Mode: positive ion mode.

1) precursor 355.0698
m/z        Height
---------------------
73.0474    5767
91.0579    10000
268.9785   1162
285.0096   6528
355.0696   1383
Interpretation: Reads as siloxane background ion. Retention 11.1 min.

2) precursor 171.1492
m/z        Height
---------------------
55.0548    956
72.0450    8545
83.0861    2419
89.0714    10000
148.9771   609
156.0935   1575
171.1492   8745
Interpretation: Ion C9H19N2O+, likely [M+H]+ of C9H18N2O; structure open. Retention 11.1 min.
Assigned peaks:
m/z 171.1492 precursor
m/z 89.0714 C3H9N2O+ (loss of C6H10)
m/z 83.0861 C6H11+ (loss of C3H8N2O)
m/z 72.0450 C3H6NO+ (loss of C6H13N)
m/z 55.0548 C4H7+
Candidates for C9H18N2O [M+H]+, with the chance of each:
3-Cyclohexyl-1,1-dimethylurea, CN(C)C(=O)NC1CCCCC1, p=0.28
not listed, p=0.72

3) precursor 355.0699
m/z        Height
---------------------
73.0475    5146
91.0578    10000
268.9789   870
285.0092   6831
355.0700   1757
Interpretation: Reads as siloxane background ion. Retention 11.2 min.

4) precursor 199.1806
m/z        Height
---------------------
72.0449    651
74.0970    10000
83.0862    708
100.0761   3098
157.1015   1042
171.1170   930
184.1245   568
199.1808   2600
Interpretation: [M+H]+ of C11H22N2O; a weak lead is 3-cyclohexyl-1,1-diethylurea, CCN(CC)C(=O)NC1CCCCC1 or something close to it. Likely class: Organic carbonic acids and derivatives. Retention 11.3 min.
Assigned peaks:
m/z 199.1808 precursor
m/z 100.0761 C5H10NO+ (loss of C6H13N)
m/z 83.0862 C6H11+
m/z 74.0970 C4H12N+
m/z 72.0449 C3H6NO+
Candidates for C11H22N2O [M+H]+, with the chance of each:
3-cyclohexyl-1,1-diethylurea, CCN(CC)C(=O)NC1CCCCC1, p=0.27
not listed, p=0.73

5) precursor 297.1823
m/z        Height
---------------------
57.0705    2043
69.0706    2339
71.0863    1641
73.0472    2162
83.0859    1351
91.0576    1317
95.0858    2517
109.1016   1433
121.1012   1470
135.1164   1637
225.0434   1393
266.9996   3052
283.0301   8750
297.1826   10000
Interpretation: By mass alone: 121.1012 C9H13+, 109.1016 C8H13+, 95.0858 C7H11+, 83.0859 C6H11+, 69.0706 C5H9+, 57.0705 C4H9+. Retention 11.3 min.

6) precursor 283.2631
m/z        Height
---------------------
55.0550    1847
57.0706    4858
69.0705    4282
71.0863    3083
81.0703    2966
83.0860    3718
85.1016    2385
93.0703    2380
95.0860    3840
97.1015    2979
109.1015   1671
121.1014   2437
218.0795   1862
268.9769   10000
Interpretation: The ion is C18H35O2+. Retention 11.3 min.
Assigned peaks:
m/z 121.1014 C9H13+
m/z 109.1015 C8H13+
m/z 97.1015 C7H13+
m/z 95.0860 C7H11+
m/z 93.0703 C7H9+
m/z 85.1016 C6H13+
m/z 83.0860 C6H11+
m/z 81.0703 C6H9+
m/z 71.0863 C5H11+
m/z 69.0705 C5H9+
m/z 57.0706 C4H9+
m/z 55.0550 C4H7+

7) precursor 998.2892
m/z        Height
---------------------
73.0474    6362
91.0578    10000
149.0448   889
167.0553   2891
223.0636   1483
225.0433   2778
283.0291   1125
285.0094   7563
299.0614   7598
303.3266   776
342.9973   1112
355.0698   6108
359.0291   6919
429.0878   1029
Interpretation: Reads as siloxane background ion. Retention 11.3 min.

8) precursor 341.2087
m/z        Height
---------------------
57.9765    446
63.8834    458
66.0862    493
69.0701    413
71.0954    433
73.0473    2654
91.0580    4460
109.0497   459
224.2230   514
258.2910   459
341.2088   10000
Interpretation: Tentative composition C18H25N6O+. This scan alone may not settle the call. Retention 11.3 min.

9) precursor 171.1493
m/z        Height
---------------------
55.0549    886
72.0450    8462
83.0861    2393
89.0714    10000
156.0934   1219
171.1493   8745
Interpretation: Ion C9H19N2O+, likely [M+H]+ of C9H18N2O; structure open. Retention 11.4 min.
Assigned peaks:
m/z 171.1493 precursor
m/z 89.0714 C3H9N2O+ (loss of C6H10)
m/z 83.0861 C6H11+ (loss of C3H8N2O)
m/z 72.0450 C3H6NO+ (loss of C6H13N)
m/z 55.0549 C4H7+
Candidates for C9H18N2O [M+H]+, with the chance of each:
3-Cyclohexyl-1,1-dimethylurea, CN(C)C(=O)NC1CCCCC1, p=0.28
not listed, p=0.72

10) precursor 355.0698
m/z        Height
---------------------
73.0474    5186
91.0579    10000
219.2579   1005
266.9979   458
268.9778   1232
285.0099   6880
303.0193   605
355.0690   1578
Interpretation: Reads as siloxane background ion. Retention 11.4 min.

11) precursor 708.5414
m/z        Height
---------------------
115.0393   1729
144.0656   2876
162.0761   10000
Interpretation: Likely Bacteriohopanetetrol carbapseudopentose ether, CC(CCC(O)C(O)C(O)COC1C(N)C(O)C(O)C1(O)CO)C1CCC2(C)C1CCC1(C)C2CCC2C3(C)CCCC(C)(C)C3CCC21C or a close isomer (C41H73NO8, [M+H]+). Retention 11.4 min.
Assigned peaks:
m/z 162.0761 C6H12NO4+
m/z 144.0656 C6H10NO3+
m/z 115.0393 C5H7O3+
Candidates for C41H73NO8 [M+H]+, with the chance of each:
CC(CCC(O)C(O)C(O)COC1OC(CN)C(O)C(O)C1O)C1CCC2(C)C1CCC1(C)C2CCC2C3(C)CCCC(C)(C)C3CCC21C, p=0.12
Bacteriohopanetetrol glucosamine, CC(CCC(O)C(O)C(O)COC1OC(CO)C(O)C(O)C1N)C1CCC2(C)C1CCC1(C)C2CCC2C3(C)CCCC(C)(C)C3CCC21C, p=0.09
Bacteriohopanetetrol carbapseudopentose ether, CC(CCC(O)C(O)C(O)COC1C(N)C(O)C(O)C1(O)CO)C1CCC2(C)C1CCC1(C)C2CCC2C3(C)CCCC(C)(C)C3CCC21C, p=0.05
not listed, p=0.74

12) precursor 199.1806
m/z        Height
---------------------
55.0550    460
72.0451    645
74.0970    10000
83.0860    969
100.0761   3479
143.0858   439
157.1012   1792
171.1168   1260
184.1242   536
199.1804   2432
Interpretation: [M+H]+ of C11H22N2O; a weak lead is 3-cyclohexyl-1,1-diethylurea, CCN(CC)C(=O)NC1CCCCC1 or something close to it. Retention 11.4 min.
Assigned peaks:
m/z 199.1804 precursor
m/z 100.0761 C5H10NO+ (loss of C6H13N)
m/z 83.0860 C6H11+
m/z 74.0970 C4H12N+
m/z 72.0451 C3H6NO+
m/z 55.0550 C4H7+
Candidates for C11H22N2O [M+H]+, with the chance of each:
3-cyclohexyl-1,1-diethylurea, CCN(CC)C(=O)NC1CCCCC1, p=0.27
not listed, p=0.73

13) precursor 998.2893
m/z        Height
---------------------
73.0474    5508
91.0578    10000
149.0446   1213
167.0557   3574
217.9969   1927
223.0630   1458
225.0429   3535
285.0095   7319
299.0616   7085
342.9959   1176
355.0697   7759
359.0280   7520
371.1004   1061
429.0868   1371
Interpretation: Reads as siloxane background ion. Retention 11.4 min.

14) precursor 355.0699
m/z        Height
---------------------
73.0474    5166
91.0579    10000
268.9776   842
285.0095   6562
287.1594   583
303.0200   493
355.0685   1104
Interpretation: Reads as siloxane background ion. Retention 11.5 min.

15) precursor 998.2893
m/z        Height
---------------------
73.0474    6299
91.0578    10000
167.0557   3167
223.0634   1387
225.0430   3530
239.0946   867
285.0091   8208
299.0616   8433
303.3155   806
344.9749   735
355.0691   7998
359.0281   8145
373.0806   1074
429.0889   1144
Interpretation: Reads as siloxane background ion. Retention 11.5 min.

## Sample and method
Sample origin: Synechocystis sp. PCC 6803 substr. GT-T
MS platform: Q Exactive HF
Study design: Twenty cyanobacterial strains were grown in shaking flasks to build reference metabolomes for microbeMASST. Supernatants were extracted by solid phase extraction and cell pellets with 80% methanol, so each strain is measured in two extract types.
Extract: solid phase extraction
Material: culture supernatant
Setting: shaking flask culture
Data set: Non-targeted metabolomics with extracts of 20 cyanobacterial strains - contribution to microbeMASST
